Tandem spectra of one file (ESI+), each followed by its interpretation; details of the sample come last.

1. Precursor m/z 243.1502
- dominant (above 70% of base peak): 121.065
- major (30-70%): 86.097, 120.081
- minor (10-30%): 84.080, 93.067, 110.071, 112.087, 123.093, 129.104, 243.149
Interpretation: Ion formula probably C15H19N2O+. This scan alone may not settle the call. Confidence 0.83. Elutes at 126 s.
Peak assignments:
m/z 84.080 C5H10N+ (loss of C10H9NO)
m/z 86.097 C5H12N+ (loss of C10H7NO)
m/z 120.081 C8H10N+ (loss of C7H9NO)
m/z 121.065 C8H9O+ (loss of C7H10N2)
m/z 123.093 C7H11N2+ (loss of C8H8O)
m/z 243.149 C15H19N2O+ precursor

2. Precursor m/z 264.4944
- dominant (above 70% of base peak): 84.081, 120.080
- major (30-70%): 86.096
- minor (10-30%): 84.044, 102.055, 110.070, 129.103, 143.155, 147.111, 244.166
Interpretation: Formula: undetermined. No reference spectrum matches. Elutes at 130 s.

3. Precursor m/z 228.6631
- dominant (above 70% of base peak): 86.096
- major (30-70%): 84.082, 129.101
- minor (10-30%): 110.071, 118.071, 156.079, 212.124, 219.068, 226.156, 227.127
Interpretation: Formula: undetermined. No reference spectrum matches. Elutes at 124 s.

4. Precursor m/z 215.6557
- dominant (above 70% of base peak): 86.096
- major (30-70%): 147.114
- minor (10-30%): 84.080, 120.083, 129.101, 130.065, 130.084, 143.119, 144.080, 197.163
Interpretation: Formula: undetermined. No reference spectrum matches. Elutes at 136 s.

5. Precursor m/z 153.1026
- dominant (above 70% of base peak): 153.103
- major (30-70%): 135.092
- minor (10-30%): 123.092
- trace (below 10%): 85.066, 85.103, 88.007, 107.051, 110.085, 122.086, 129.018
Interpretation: C8H13N2O+; most likely C8H12N2O as [M+H]+. No structure assigned. Likely class: Diazines. This scan alone may not settle the call. Confidence 0.93. Elutes at 121 s.
Peak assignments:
m/z 85.066 C5H9O+ (loss of C3H4N2)
m/z 123.092 C7H11N2+ (loss of CH2O)
m/z 135.092 C8H11N2+ (loss of H2O)
m/z 153.103 C8H13N2O+ precursor
Structure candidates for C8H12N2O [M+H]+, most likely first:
0.18 2-(3,6-dimethylpyrazin-2-yl)ethanol, Cc1cnc(C)c(CCO)n1
0.05 Cc1cnc(CCO)c(C)n1 (in silico)
0.03 2-(5,6-dimethylpyrazin-2-yl)ethanol, Cc1ncc(CCO)nc1C
0.74 not listed

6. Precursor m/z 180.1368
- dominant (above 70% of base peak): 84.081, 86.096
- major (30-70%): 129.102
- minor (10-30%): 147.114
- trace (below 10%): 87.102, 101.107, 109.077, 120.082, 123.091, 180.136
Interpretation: Fragments with one fitting formula: 120.082 C8H10N+, 109.077 C6H9N2+, 86.096 C5H12N+, 84.081 C5H10N+. Often a marker: 86.096 (leucine or isoleucine immonium), 84.081 (lysine or pipecolate immonium); isomers are possible. Formula: undetermined. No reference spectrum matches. Elutes at 130 s.

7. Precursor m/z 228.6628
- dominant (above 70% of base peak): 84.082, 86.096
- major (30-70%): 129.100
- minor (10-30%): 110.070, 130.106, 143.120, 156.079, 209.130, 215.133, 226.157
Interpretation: Formula: undetermined. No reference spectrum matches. Elutes at 123 s.

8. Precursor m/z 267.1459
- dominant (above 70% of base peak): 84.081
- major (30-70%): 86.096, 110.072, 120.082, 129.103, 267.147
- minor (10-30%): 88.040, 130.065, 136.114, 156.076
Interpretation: Ion formula probably C12H19N4O3+. Confidence 0.76. Elutes at 132 s.
Peak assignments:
m/z 84.081 C5H10N+ (loss of C7H9N3O3)
m/z 86.096 C5H12N+ (loss of C7H7N3O3)
m/z 88.040 C3H6NO2+ (loss of C9H13N3O)
m/z 110.072 C5H8N3+ (loss of C7H11NO3)
m/z 120.082 C8H10N+ (loss of C4H9N3O3)
m/z 129.103 C6H13N2O+ (loss of C6H6N2O2)
m/z 130.065 C9H8N+ (loss of C3H11N3O3)
m/z 267.147 C12H19N4O3+ precursor

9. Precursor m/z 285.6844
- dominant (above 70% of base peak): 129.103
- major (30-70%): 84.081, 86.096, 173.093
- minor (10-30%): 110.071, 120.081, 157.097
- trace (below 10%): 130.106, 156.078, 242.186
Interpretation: Fragments with one fitting formula: 84.081 C5H10N+. Often a marker: 84.081 (lysine or pipecolate immonium); isomers are possible. Formula: undetermined. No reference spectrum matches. Elutes at 131 s.

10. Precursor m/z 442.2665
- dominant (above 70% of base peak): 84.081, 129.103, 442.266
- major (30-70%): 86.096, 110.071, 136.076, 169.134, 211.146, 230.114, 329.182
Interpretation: C20H36N5O6+; most likely C20H35N5O6 as [M+H]+. No structure assigned. Confidence 0.78. Elutes at 133 s.
Peak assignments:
m/z 84.081 C5H10N+
m/z 86.096 C5H12N+
m/z 110.071 C5H8N3+
m/z 129.103 C6H13N2O+
m/z 136.076 C8H10NO+
m/z 169.134 C9H17N2O+
m/z 211.146 C11H19N2O2+
m/z 230.114 C9H16N3O4+
m/z 329.182 C14H25N4O5+ (loss of C6H11NO)
m/z 442.266 C20H36N5O6+ precursor

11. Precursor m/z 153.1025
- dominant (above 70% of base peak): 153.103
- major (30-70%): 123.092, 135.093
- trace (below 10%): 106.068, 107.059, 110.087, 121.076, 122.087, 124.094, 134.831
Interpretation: C8H13N2O+; most likely C8H12N2O as [M+H]+. No structure assigned. This scan alone may not settle the call. Confidence 0.93. Elutes at 123 s.
Peak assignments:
m/z 121.076 C7H9N2+ (loss of CH4O)
m/z 123.092 C7H11N2+ (loss of CH2O)
m/z 153.103 C8H13N2O+ precursor
Structure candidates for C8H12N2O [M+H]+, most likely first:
0.18 2-(3,6-dimethylpyrazin-2-yl)ethanol, Cc1cnc(C)c(CCO)n1
0.05 Cc1cnc(CCO)c(C)n1 (in silico)
0.03 2-(5,6-dimethylpyrazin-2-yl)ethanol, Cc1ncc(CCO)nc1C
0.74 not listed

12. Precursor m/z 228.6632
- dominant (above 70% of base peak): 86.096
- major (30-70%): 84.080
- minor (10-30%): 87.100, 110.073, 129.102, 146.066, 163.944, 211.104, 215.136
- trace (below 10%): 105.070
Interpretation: Formula: undetermined. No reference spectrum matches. Elutes at 121 s.

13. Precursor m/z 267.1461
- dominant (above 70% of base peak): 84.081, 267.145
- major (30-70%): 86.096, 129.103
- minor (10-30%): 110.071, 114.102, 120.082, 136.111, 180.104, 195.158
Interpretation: Ion formula probably C12H19N4O3+. This scan alone may not settle the call. Confidence 0.75. Elutes at 127 s.
Peak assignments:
m/z 84.081 C5H10N+ (loss of C7H9N3O3)
m/z 86.096 C5H12N+ (loss of C7H7N3O3)
m/z 110.071 C5H8N3+ (loss of C7H11NO3)
m/z 114.102 C5H12N3+ (loss of C7H7NO3)
m/z 120.082 C8H10N+ (loss of C4H9N3O3)
m/z 129.103 C6H13N2O+ (loss of C6H6N2O2)
m/z 267.145 C12H19N4O3+ precursor

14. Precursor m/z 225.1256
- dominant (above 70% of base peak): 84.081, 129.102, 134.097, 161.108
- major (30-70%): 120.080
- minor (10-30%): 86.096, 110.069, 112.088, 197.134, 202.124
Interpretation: C11H17N2O3+; most likely C11H16N2O3 as [M+H]+. No structure assigned. Likely class: Carboxylic acids and derivatives. Confidence 0.71. Elutes at 125 s.
Peak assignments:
m/z 84.081 C5H10N+ (loss of C6H7NO3)
m/z 86.096 C5H12N+ (loss of C6H5NO3)
m/z 129.102 C6H13N2O+ (loss of C5H4O2)
m/z 134.097 C9H12N+ (loss of C2H5NO3)
m/z 161.108 C10H13N2+ (loss of CH2O2 + H2O)

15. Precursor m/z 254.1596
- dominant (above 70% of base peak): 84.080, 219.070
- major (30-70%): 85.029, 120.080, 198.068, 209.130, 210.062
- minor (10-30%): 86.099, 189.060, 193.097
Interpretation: Ion formula probably C10H24NO6+. Another ion of the same compound would help confirm this. Much of the strong signal is not assigned to this ion. Elutes at 122 s.

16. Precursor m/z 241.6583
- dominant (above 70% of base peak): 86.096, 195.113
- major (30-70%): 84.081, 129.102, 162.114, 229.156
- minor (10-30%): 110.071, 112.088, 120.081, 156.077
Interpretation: Formula: undetermined. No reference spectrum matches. Elutes at 134 s.

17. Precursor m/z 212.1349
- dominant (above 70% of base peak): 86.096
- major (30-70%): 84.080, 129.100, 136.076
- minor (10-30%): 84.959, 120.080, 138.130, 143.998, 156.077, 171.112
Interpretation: Fragments with one fitting formula: 86.096 C5H12N+, 84.080 C5H10N+. Often a marker: 86.096 (leucine or isoleucine immonium), 84.080 (lysine or pipecolate immonium); isomers are possible. Formula: undetermined. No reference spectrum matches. Elutes at 129 s.

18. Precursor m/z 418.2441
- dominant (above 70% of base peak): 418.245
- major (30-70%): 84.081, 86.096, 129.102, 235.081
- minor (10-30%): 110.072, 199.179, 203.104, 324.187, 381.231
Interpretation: Fragments with one fitting formula: 86.096 C5H12N+, 84.081 C5H10N+. Often a marker: 86.096 (leucine or isoleucine immonium), 84.081 (lysine or pipecolate immonium); isomers are possible. Formula: undetermined. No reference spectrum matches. Elutes at 122 s.

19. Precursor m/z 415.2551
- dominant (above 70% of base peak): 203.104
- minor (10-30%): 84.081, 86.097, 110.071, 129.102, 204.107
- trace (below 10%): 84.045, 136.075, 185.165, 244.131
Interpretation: Ion formula probably C19H35N4O6+. This scan alone may not settle the call. Confidence 0.74. Elutes at 130 s.
Peak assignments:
m/z 84.045 C4H6NO+
m/z 84.081 C5H10N+
m/z 86.097 C5H12N+
m/z 110.071 C5H8N3+
m/z 129.102 C6H13N2O+
m/z 136.075 C8H10NO+
m/z 185.165 C10H21N2O+
m/z 203.104 C8H15N2O4+

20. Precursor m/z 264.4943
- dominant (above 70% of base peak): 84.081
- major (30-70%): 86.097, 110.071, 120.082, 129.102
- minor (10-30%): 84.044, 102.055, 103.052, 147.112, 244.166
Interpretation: Formula: undetermined. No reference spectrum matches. Elutes at 131 s.

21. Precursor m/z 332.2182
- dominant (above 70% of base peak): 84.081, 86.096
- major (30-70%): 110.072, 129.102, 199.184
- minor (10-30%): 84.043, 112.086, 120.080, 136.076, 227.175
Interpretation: Ion formula probably C15H30N3O5+. Confidence 0.58. Elutes at 128 s.
Peak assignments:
m/z 84.081 C5H10N+
m/z 86.096 C5H12N+
m/z 110.072 C5H8N3+
m/z 112.086 C5H10N3+
m/z 120.080 C8H10N+
m/z 129.102 C6H13N2O+
m/z 136.076 C8H10NO+ (loss of C7H20N2O4)
m/z 227.175 C12H23N2O2+ (loss of C3H7NO3)
Structure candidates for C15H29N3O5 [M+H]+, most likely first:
0.14 Ile-Ile-Ser, CCC(C)C(N)C(=O)NC(C(=O)NC(CO)C(=O)O)C(C)CC
0.09 Ile-Leu-Ser, CCC(C)C(N)C(=O)NC(CC(C)C)C(=O)NC(CO)C(=O)O
0.06 Leu-Ile-Ser, CCC(C)C(NC(=O)C(N)CC(C)C)C(=O)NC(CO)C(=O)O
0.04 Leu-Leu-Ser, CC(C)CC(N)C(=O)NC(CC(C)C)C(=O)NC(CO)C(=O)O
0.67 not listed

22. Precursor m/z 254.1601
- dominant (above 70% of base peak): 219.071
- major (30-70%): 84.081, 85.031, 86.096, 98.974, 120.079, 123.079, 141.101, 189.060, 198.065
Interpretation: Ion formula C10H24NO6+; adduct and structure open. Another ion of the same compound would help confirm this. Much of the strong signal is not assigned to this ion. Elutes at 121 s.

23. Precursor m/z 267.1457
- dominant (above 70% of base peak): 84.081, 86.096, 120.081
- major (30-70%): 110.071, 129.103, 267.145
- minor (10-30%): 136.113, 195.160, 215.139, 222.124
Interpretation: Ion formula probably C12H19N4O3+. Confidence 0.76. Elutes at 133 s.
Peak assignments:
m/z 84.081 C5H10N+ (loss of C7H9N3O3)
m/z 86.096 C5H12N+ (loss of C7H7N3O3)
m/z 110.071 C5H8N3+ (loss of C7H11NO3)
m/z 120.081 C8H10N+ (loss of C4H9N3O3)
m/z 129.103 C6H13N2O+ (loss of C6H6N2O2)
m/z 136.113 C9H14N+ (loss of C3H5N3O3)
m/z 195.160 C10H19N4+ (loss of C2O3)
m/z 222.124 C11H16N3O2+ (loss of CH3NO)
m/z 267.145 C12H19N4O3+ precursor

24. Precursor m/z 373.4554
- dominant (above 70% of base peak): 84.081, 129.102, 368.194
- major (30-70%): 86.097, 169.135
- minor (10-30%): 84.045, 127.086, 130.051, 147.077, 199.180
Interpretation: Fragments with one fitting formula: 147.077 C5H11N2O3+, 86.097 C5H12N+, 84.081 C5H10N+, 84.045 C4H6NO+. Often a marker: 86.097 (leucine or isoleucine immonium), 84.081 (lysine or pipecolate immonium), 84.045 (glutamate or glutamine fragment); isomers are possible. Formula: undetermined. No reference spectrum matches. Elutes at 125 s.

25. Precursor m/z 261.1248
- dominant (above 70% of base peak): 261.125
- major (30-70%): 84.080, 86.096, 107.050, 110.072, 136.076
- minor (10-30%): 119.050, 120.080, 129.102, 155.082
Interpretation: Tentatively cyclo(tyrosyl-prolyl), O=C1NC(Cc2ccc(O)cc2)C(=O)N2CCCC12 or a related isomer (C14H16N2O3, [M+H]+). Likely class: Carboxylic acids and derivatives. Confidence 0.65. Elutes at 135 s.
Peak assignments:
m/z 84.080 C5H10N+ (loss of C9H7NO3)
m/z 86.096 C5H12N+ (loss of C9H5NO3)
m/z 107.050 C7H7O+ (loss of C7H10N2O2)
m/z 119.050 C8H7O+ (loss of C6H10N2O2)
m/z 120.080 C8H10N+ (loss of C6H7NO3)
m/z 129.102 C6H13N2O+ (loss of C8H4O2)
m/z 136.076 C8H10NO+ (loss of C6H7NO2)
m/z 155.082 C7H11N2O2+ (loss of C7H6O)
m/z 261.125 C14H17N2O3+ precursor
Structure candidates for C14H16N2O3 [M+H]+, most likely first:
0.65 cyclo(tyrosyl-prolyl), O=C1NC(Cc2ccc(O)cc2)C(=O)N2CCCC12
0.35 not listed

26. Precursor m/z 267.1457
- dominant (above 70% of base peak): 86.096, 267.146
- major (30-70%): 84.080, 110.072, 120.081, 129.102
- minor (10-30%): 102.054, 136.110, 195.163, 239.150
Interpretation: Ion formula probably C12H19N4O3+. This scan alone may not settle the call. Confidence 0.75. Elutes at 127 s.
Peak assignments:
m/z 84.080 C5H10N+ (loss of C7H9N3O3)
m/z 86.096 C5H12N+ (loss of C7H7N3O3)
m/z 110.072 C5H8N3+ (loss of C7H11NO3)
m/z 120.081 C8H10N+ (loss of C4H9N3O3)
m/z 129.102 C6H13N2O+ (loss of C6H6N2O2)
m/z 239.150 C11H19N4O2+ (loss of CO)
m/z 267.146 C12H19N4O3+ precursor

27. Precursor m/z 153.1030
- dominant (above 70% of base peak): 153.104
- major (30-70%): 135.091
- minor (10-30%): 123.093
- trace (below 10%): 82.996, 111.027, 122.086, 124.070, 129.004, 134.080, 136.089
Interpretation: C8H13N2O+; most likely C8H12N2O as [M+H]+. No structure assigned. This scan alone may not settle the call. Confidence 0.87. Elutes at 125 s.
Peak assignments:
m/z 123.093 C7H11N2+ (loss of CH2O)
m/z 135.091 C8H11N2+ (loss of H2O)
m/z 153.104 C8H13N2O+ precursor
Structure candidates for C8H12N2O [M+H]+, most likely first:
0.13 2-(3,6-dimethylpyrazin-2-yl)ethanol, Cc1cnc(C)c(CCO)n1
0.03 CCc1cncc(CCO)n1 (in silico)
0.03 Cc1cnc(CCO)c(C)n1 (in silico)
0.03 CCc1cnc(CCO)cn1 (in silico)
0.78 not listed

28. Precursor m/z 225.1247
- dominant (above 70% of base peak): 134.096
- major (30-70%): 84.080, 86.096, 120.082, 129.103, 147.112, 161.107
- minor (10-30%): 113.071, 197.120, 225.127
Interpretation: Ion formula probably C11H17N2O3+. Confidence 0.69. Elutes at 121 s.
Peak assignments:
m/z 86.096 C5H12N+ (loss of C6H5NO3)
m/z 113.071 C5H9N2O+ (loss of C6H8O2)
m/z 120.082 C8H10N+ (loss of C3H7NO3)
m/z 129.103 C6H13N2O+ (loss of C5H4O2)
m/z 134.096 C9H12N+ (loss of C2H5NO3)
m/z 161.107 C10H13N2+ (loss of CH2O2 + H2O)

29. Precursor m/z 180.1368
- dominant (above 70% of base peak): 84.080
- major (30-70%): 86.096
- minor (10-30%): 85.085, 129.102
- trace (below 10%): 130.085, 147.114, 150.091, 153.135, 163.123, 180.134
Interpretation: Fragments with one fitting formula: 86.096 C5H12N+, 84.080 C5H10N+. Often a marker: 86.096 (leucine or isoleucine immonium), 84.080 (lysine or pipecolate immonium); isomers are possible. Formula: undetermined. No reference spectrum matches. Elutes at 128 s.

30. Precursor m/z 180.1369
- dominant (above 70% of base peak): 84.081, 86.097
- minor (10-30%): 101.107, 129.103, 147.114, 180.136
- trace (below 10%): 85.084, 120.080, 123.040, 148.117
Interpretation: Fragments with one fitting formula: 86.097 C5H12N+, 84.081 C5H10N+. Often a marker: 86.097 (leucine or isoleucine immonium), 84.081 (lysine or pipecolate immonium); isomers are possible. Formula: undetermined. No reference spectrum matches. Elutes at 129 s.

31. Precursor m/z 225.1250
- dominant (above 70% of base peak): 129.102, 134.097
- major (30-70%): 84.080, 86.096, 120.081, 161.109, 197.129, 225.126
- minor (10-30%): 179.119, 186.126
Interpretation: Neutral losses: CO to 197.129, CH2O2 to 179.119, CH2O2 + H2O to 161.109. Fragments with one fitting formula: 134.097 C9H12N+, 120.081 C8H10N+, 86.096 C5H12N+, 84.080 C5H10N+. Often a marker: 120.081 (phenylalanine immonium), 86.096 (leucine or isoleucine immonium), 84.080 (lysine or pipecolate immonium); isomers are possible. Tentative formulas, best first: C11H17N2O3+, score 0.39. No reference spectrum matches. Elutes at 124 s.

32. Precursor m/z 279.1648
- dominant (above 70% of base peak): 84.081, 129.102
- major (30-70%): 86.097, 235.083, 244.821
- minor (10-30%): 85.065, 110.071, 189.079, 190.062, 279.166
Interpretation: Fragments with one fitting formula: 86.097 C5H12N+, 84.081 C5H10N+. Often a marker: 86.097 (leucine or isoleucine immonium), 84.081 (lysine or pipecolate immonium); isomers are possible. Formula: undetermined. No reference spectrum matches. Elutes at 122 s.

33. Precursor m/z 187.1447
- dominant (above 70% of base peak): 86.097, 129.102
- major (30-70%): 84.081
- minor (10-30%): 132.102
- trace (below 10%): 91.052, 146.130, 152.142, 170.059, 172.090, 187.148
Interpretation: C9H19N2O2+; most likely C9H18N2O2 as [M+H]+. No structure assigned. Confidence 0.78. Elutes at 134 s.
Peak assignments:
m/z 84.081 C5H10N+ (loss of C4H9NO2)
m/z 86.097 C5H12N+ (loss of C4H7NO2)
m/z 129.102 C6H13N2O+ (loss of C3H6O)
m/z 132.102 C6H14NO2+ (loss of C3H5N)

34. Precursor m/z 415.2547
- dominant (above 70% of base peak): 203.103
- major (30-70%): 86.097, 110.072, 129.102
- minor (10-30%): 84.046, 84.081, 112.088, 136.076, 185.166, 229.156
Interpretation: Ion formula probably C19H35N4O6+. This scan alone may not settle the call. Confidence 0.66. Elutes at 131 s.
Peak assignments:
m/z 84.081 C5H10N+
m/z 86.097 C5H12N+
m/z 110.072 C5H8N3+
m/z 112.088 C5H10N3+
m/z 129.102 C6H13N2O+
m/z 136.076 C8H10NO+
m/z 185.166 C10H21N2O+
m/z 203.103 C8H15N2O4+
m/z 229.156 C11H21N2O3+ (loss of C8H14N2O3)

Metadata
Source: Eggerthella lenta
Mass spectrometer: maXis
Study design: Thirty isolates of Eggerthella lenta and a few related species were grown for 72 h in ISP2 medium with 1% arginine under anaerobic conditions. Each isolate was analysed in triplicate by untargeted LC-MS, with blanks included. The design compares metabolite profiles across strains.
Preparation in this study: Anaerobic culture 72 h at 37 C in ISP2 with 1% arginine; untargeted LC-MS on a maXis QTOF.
Time: 72 h
Method: maXis
Strain: RC46F
Medium: ISP2 with 1% arginine
Setting: anaerobic, 37 C
Project: UCSF E lenta cultures of 30 isolates
